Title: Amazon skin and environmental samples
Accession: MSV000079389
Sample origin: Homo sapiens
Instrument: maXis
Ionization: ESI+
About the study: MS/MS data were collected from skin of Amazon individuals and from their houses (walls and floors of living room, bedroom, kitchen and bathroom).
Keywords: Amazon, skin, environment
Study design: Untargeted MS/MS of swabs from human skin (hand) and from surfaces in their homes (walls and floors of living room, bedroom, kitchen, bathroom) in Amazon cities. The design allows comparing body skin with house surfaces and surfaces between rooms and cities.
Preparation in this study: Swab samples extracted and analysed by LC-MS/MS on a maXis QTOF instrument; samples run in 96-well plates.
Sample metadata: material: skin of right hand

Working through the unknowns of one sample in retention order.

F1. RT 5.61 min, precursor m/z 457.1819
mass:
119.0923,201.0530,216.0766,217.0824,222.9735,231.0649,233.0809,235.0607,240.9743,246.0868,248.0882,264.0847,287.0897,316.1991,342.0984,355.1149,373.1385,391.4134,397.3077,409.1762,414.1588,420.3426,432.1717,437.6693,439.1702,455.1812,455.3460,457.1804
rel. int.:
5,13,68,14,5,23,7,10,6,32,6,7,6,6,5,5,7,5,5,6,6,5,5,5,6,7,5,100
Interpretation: Unknown.

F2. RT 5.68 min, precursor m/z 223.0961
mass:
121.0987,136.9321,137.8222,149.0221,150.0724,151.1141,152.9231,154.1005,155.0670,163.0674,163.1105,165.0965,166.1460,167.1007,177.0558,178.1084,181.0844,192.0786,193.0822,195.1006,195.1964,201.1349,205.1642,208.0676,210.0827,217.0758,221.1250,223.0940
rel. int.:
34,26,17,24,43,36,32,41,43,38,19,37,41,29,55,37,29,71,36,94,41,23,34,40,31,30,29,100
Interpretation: Mass differences fit CO to 195.1006, C2H2O to 181.0844. Candidate ion formulas, none certain: C12H15O4+ 0.09.

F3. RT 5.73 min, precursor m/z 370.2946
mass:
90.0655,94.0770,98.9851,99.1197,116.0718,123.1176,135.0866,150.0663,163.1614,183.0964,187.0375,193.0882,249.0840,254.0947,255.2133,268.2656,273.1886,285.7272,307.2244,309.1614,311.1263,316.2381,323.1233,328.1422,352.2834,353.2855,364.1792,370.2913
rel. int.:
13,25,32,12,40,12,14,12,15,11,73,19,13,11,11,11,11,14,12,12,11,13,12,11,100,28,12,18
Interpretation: Ion formula probably C21H40NO4+.
